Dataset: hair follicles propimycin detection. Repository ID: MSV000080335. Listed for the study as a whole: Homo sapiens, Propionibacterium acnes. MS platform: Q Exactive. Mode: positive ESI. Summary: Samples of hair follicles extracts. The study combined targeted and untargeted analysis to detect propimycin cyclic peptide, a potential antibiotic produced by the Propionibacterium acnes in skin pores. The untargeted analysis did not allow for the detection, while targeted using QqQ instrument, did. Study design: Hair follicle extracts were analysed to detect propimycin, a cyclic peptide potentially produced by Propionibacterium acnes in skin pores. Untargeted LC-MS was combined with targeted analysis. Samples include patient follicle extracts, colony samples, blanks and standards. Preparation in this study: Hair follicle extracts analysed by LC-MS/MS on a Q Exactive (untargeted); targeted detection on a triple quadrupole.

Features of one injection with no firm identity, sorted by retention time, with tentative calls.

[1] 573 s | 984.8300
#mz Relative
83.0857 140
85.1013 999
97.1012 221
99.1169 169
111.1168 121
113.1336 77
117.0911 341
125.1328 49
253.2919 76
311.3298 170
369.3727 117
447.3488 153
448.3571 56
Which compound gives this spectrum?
Likely formula C54H110O13 ([M+NH4]+, ion C54H114NO13+). Confidence 0.81.
Ranked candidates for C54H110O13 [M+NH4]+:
  0.16 CCCCCCCCCCCCCCCCCCOCC(C)OCC(C)OCC(C)OCC(C)OCC(C)OCC(C)OCC(C)OCC(C)OCC(C)OCC(C)OCC(C)OCC(C)O (in silico)
  0.84 not listed
Peak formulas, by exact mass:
  83.0857 = C6H11+
  85.1013 = C6H13+
  97.1012 = C7H13+
  99.1169 = C7H15+
  111.1168 = C8H15+
  117.0911 = C6H13O2+
  125.1328 = C9H17+
  311.3298 = C21H43O+
  369.3727 = C24H49O2+
  447.3488 = C28H47O4+
  448.3571 = C31H46NO+

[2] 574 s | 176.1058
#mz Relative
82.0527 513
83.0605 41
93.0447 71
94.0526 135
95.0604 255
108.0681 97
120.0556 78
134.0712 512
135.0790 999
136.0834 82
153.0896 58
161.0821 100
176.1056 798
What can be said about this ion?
Best ion formula, uncertain: C11H14NO+. The call may need more than this one scan.

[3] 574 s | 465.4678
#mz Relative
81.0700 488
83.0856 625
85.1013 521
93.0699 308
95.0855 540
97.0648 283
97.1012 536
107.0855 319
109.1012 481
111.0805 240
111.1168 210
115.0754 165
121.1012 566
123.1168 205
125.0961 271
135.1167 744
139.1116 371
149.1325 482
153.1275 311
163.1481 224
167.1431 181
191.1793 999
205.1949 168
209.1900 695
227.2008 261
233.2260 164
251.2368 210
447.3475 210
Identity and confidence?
Ranked ion formulas (unconfirmed): C31H61O2+ (100% of fragment height). Assuming C31H61O2+: fragment formulas: 251.2368 C17H31O+, 233.2260 C17H29+, 227.2008 C14H27O2+, 209.1900 C14H25O+, 205.1949 C15H25+, 191.1793 C14H23+, 167.1431 C11H19O+, 163.1481 C12H19+, 153.1275 C10H17O+, 149.1325 C11H17+, 139.1116 C9H15O+, 135.1167 C10H15+, 125.0961 C8H13O+, 123.1168 C9H15+, 121.1012 C9H13+, 115.0754 C6H11O2+, 111.1168 C8H15+, 111.0805 C7H11O+, 109.1012 C8H13+, 107.0855 C8H11+, 97.1012 C7H13+, 97.0648 C6H9O+, 95.0855 C7H11+, 93.0699 C7H9+, 85.1013 C6H13+, 83.0856 C6H11+, 81.0700 C6H9+. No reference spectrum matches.

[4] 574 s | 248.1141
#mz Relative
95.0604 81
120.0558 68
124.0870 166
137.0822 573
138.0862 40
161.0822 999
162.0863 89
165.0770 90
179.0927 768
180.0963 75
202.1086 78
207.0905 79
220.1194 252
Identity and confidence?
Best ion formula, uncertain: C11H14N5O2+. Confidence 0.61.
Peak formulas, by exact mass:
  95.0604 = C5H7N2+
  120.0558 = C6H6N3+
  124.0870 = C6H10N3+
  137.0822 = C6H9N4+
  161.0822 = C8H9N4+ loss of C3H5NO2
  165.0770 = C7H9N4O+ loss of C4H5NO
  179.0927 = C8H11N4O+ loss of C3H3NO
  202.1086 = C10H12N5+ loss of CH2O2
  220.1194 = C10H14N5O+ loss of CO

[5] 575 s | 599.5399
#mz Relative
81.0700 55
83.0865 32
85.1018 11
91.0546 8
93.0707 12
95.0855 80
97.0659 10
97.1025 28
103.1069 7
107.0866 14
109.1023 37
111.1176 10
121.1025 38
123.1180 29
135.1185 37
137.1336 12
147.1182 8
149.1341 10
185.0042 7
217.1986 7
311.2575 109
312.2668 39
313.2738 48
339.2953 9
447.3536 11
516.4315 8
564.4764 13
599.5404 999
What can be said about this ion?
Best ion formula, uncertain: C40H71O3+. Confidence 0.55.
Peak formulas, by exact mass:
  81.0700 = C6H9+
  83.0865 = C6H11+
  85.1018 = C6H13+
  91.0546 = C7H7+
  93.0707 = C7H9+
  95.0855 = C7H11+
  107.0866 = C8H11+
  111.1176 = C8H15+
  311.2575 = C19H35O3+
  313.2738 = C19H37O3+
  599.5404 = C40H71O3+ (precursor)

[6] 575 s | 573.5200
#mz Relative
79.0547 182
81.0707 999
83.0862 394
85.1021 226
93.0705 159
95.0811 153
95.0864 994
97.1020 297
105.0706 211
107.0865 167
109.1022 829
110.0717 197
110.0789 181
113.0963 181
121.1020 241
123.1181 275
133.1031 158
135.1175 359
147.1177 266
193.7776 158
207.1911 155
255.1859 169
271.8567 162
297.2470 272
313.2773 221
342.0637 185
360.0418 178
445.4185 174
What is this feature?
Fragments with one fitting formula: 147.1177 C11H15+, 135.1175 C10H15+, 121.1020 C9H13+, 107.0865 C8H11+, 105.0706 C8H9+, 97.1020 C7H13+, 95.0864 C7H11+, 93.0705 C7H9+, 85.1021 C6H13+, 83.0862 C6H11+, 81.0707 C6H9+, 79.0547 C6H7+. No formula scored well. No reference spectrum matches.

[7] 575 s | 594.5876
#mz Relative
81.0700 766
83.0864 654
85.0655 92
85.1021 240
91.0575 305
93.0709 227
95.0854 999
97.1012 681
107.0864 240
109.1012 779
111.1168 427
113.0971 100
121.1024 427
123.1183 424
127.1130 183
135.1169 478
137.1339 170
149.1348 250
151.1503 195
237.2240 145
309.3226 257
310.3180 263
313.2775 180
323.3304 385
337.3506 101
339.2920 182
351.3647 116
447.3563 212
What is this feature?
Fragments with one fitting formula: 135.1169 C10H15+, 113.0971 C7H13O+, 111.1168 C8H15+, 109.1012 C8H13+, 107.0864 C8H11+, 97.1012 C7H13+, 95.0854 C7H11+, 93.0709 C7H9+, 85.1021 C6H13+, 85.0655 C5H9O+, 83.0864 C6H11+, 81.0700 C6H9+. No formula scored well. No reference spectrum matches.

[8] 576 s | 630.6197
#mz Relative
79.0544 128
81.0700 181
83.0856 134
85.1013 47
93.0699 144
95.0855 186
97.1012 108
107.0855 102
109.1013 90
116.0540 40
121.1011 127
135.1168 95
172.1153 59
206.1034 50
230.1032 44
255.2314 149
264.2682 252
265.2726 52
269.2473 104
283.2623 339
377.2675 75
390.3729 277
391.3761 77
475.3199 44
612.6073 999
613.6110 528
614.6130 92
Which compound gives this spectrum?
Tentatively the lipid Cer 42:2;O2 (C42H81NO3, [M+H-H2O]+). A better scan would help confirm this. Confidence 0.68.
Peak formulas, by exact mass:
  79.0544 = C6H7+
  81.0700 = C6H9+
  83.0856 = C6H11+
  85.1013 = C6H13+
  93.0699 = C7H9+
  95.0855 = C7H11+
  97.1012 = C7H13+
  107.0855 = C8H11+
  109.1013 = C8H13+
  121.1011 = C9H13+
  135.1168 = C10H15+
  255.2314 = C16H31O2+
  264.2682 = C18H34N+
  269.2473 = C17H33O2+
  283.2623 = C18H35O2+
  390.3729 = C26H48NO+
  612.6073 = C42H78NO+ loss of H2O

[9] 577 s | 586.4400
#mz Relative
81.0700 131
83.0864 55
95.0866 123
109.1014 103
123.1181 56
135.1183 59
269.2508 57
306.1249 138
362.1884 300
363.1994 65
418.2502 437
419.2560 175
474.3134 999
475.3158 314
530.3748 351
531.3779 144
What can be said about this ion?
Likely formula C36H60NO3P ([M+H]+, ion C36H61NO3P+). Class: Benzene and substituted derivatives. Confidence 0.79.
Ranked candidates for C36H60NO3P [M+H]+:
  0.11 CCCCN(CCCC)P(=O)(Oc1ccc(C(C)(C)C)cc1C(C)(C)C)Oc1ccc(C(C)(C)C)cc1C(C)(C)C (in silico)
  0.03 CC(C)(C)c1cc(C(C)(C)C)c(OP(N)(=O)Oc2c(C(C)(C)C)cc(C(C)(C)C)cc2C(C)(C)C)c(C(C)(C)C)c1 (in silico)
  0.86 not listed
Peak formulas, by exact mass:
  81.0700 = C6H9+
  83.0864 = C6H11+
  109.1014 = C8H13+
  306.1249 = C16H21NO3P+
  362.1884 = C20H29NO3P+
  418.2502 = C24H37NO3P+
  474.3134 = C28H45NO3P+
  530.3748 = C32H53NO3P+ loss of C4H8

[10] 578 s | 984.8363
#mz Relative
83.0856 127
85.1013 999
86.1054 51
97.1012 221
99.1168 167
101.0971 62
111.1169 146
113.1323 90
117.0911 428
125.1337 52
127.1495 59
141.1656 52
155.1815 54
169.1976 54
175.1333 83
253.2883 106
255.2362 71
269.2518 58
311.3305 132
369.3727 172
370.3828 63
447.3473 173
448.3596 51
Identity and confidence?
Likely formula C54H110O13 ([M+NH4]+, ion C54H114NO13+). Confidence 0.81.
Ranked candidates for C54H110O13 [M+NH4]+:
  0.16 CCCCCCCCCCCCCCCCCCOCC(C)OCC(C)OCC(C)OCC(C)OCC(C)OCC(C)OCC(C)OCC(C)OCC(C)OCC(C)OCC(C)OCC(C)O (in silico)
  0.84 not listed
Peak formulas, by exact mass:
  83.0856 = C6H11+
  85.1013 = C6H13+
  97.1012 = C7H13+
  99.1168 = C7H15+
  101.0971 = C6H13O+
  111.1169 = C8H15+
  113.1323 = C8H17+
  117.0911 = C6H13O2+
  175.1333 = C9H19O3+
  253.2883 = C18H37+
  311.3305 = C21H43O+
  369.3727 = C24H49O2+
  447.3473 = C28H47O4+
  448.3596 = C31H46NO+

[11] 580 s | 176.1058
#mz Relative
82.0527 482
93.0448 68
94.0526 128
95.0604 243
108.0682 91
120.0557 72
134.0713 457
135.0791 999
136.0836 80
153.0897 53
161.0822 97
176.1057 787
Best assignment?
Best ion formula, uncertain: C11H14NO+. The call may need more than this one scan.

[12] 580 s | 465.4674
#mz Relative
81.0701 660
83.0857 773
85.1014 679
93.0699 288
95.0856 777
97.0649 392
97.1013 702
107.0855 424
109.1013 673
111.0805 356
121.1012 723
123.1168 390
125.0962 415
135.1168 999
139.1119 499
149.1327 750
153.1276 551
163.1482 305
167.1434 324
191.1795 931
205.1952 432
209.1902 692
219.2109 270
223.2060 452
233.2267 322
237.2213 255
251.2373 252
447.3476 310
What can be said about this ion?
Ranked ion formulas (unconfirmed): C31H61O2+ (100% of fragment height). Assuming C31H61O2+: fragment formulas: 251.2373 C17H31O+, 237.2213 C16H29O+, 233.2267 C17H29+, 223.2060 C15H27O+, 219.2109 C16H27+, 209.1902 C14H25O+, 205.1952 C15H25+, 191.1795 C14H23+, 167.1434 C11H19O+, 163.1482 C12H19+, 153.1276 C10H17O+, 149.1327 C11H17+, 139.1119 C9H15O+, 135.1168 C10H15+, 125.0962 C8H13O+, 123.1168 C9H15+, 121.1012 C9H13+, 111.0805 C7H11O+, 109.1013 C8H13+, 107.0855 C8H11+, 97.1013 C7H13+, 97.0649 C6H9O+, 95.0856 C7H11+, 93.0699 C7H9+, 85.1014 C6H13+, 83.0857 C6H11+, 81.0701 C6H9+. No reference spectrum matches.

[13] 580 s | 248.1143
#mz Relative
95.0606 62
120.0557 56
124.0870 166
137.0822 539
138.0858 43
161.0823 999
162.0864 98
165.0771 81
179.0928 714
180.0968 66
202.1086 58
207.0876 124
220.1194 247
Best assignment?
Best ion formula, uncertain: C11H14N5O2+. Confidence 0.61.
Peak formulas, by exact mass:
  95.0606 = C5H7N2+
  120.0557 = C6H6N3+
  124.0870 = C6H10N3+
  137.0822 = C6H9N4+
  161.0823 = C8H9N4+ loss of C3H5NO2
  165.0771 = C7H9N4O+ loss of C4H5NO
  179.0928 = C8H11N4O+ loss of C3H3NO
  202.1086 = C10H12N5+ loss of CH2O2
  207.0876 = C9H11N4O2+ loss of C2H3N
  220.1194 = C10H14N5O+ loss of CO

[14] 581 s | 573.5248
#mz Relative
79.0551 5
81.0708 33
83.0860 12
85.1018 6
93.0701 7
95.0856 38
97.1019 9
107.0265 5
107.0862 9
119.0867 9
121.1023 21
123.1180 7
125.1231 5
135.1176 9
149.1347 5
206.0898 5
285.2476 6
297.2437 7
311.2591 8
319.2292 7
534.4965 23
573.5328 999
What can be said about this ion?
Fragments with one fitting formula: 135.1176 C10H15+, 107.0862 C8H11+, 97.1019 C7H13+, 95.0856 C7H11+, 93.0701 C7H9+, 85.1018 C6H13+, 83.0860 C6H11+, 81.0708 C6H9+, 79.0551 C6H7+. No formula scored well. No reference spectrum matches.

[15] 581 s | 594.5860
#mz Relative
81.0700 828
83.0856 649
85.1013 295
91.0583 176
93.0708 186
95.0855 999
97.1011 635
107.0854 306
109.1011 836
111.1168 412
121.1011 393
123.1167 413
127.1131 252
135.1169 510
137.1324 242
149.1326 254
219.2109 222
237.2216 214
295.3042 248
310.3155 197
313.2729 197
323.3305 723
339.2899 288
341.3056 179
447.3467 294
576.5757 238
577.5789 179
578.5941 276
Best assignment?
Best ion formula, uncertain: C38H76NO3+. A better scan would help confirm this. Confidence 0.67.
Peak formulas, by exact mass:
  81.0700 = C6H9+
  83.0856 = C6H11+
  85.1013 = C6H13+
  93.0708 = C7H9+
  95.0855 = C7H11+
  97.1011 = C7H13+
  107.0854 = C8H11+
  109.1011 = C8H13+
  111.1168 = C8H15+
  121.1011 = C9H13+
  123.1167 = C9H15+
  135.1169 = C10H15+
  137.1324 = C10H17+
  149.1326 = C11H17+
  219.2109 = C16H27+
  237.2216 = C16H29O+
  313.2729 = C19H37O3+
  323.3305 = C22H43O+
  339.2899 = C21H39O3+
  341.3056 = C21H41O3+

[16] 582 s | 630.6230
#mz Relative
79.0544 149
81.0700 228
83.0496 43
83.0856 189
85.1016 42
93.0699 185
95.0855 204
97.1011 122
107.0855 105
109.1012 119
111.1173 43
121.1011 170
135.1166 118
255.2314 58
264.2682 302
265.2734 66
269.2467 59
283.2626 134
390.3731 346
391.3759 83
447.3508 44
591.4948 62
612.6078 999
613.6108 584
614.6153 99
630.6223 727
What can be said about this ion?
Best ion formula, uncertain: C42H80NO2+. A better scan would help confirm this. Confidence 0.55.
Peak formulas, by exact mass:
  79.0544 = C6H7+
  81.0700 = C6H9+
  83.0496 = C5H7O+
  83.0856 = C6H11+
  85.1016 = C6H13+
  93.0699 = C7H9+
  95.0855 = C7H11+
  97.1011 = C7H13+
  107.0855 = C8H11+
  109.1012 = C8H13+
  111.1173 = C8H15+
  121.1011 = C9H13+
  135.1166 = C10H15+
  255.2314 = C16H31O2+
  264.2682 = C18H34N+
  269.2467 = C17H33O2+
  283.2626 = C18H35O2+
  390.3731 = C26H48NO+
  612.6078 = C42H78NO+ loss of H2O
  630.6223 = C42H80NO2+ (precursor)

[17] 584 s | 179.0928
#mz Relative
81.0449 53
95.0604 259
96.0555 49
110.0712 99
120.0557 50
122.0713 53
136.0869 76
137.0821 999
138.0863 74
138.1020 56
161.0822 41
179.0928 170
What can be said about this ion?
Likely formula C8H10N4O ([M+H]+, ion C8H11N4O+). Confidence 0.84.
Peak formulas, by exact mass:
  81.0449 = C4H5N2+ loss of C4H6N2O
  95.0604 = C5H7N2+ loss of C3H4N2O
  96.0555 = C4H6N3+ loss of C4H5NO
  110.0712 = C5H8N3+ loss of C3H3NO
  120.0557 = C6H6N3+ loss of C2H5NO
  122.0713 = C6H8N3+ loss of C2H3NO
  136.0869 = C7H10N3+ loss of HNCO
  137.0821 = C6H9N4+ loss of C2H2O
  161.0822 = C8H9N4+ loss of H2O
  179.0928 = C8H11N4O+ (precursor)

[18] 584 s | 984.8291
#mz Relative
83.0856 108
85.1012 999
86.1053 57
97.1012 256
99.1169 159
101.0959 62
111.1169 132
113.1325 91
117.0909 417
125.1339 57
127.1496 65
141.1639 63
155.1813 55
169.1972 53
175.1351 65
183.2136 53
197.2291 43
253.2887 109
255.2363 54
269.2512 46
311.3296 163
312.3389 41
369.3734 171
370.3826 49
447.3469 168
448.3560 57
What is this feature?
Likely formula C54H110O13 ([M+NH4]+, ion C54H114NO13+). Confidence 0.82.
Ranked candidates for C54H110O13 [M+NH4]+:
  0.16 CCCCCCCCCCCCCCCCCCOCC(C)OCC(C)OCC(C)OCC(C)OCC(C)OCC(C)OCC(C)OCC(C)OCC(C)OCC(C)OCC(C)OCC(C)O (in silico)
  0.84 not listed
Peak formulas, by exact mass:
  83.0856 = C6H11+
  85.1012 = C6H13+
  97.1012 = C7H13+
  99.1169 = C7H15+
  101.0959 = C6H13O+
  111.1169 = C8H15+
  113.1325 = C8H17+
  117.0909 = C6H13O2+
  141.1639 = C10H21+
  253.2887 = C18H37+
  311.3296 = C21H43O+
  369.3734 = C24H49O2+
  447.3469 = C28H47O4+
  448.3560 = C31H46NO+

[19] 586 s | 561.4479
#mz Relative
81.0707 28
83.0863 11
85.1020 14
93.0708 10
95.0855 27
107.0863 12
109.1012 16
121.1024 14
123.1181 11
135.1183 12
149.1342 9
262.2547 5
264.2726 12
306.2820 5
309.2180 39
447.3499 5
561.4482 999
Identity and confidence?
Best ion formula, uncertain: C33H62NaO5+. Confidence 0.86.
Peak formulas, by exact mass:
  81.0707 = C6H9+
  83.0863 = C6H11+
  85.1020 = C6H13+
  93.0708 = C7H9+
  95.0855 = C7H11+
  107.0863 = C8H11+
  109.1012 = C8H13+
  561.4482 = C33H62NaO5+ (precursor)
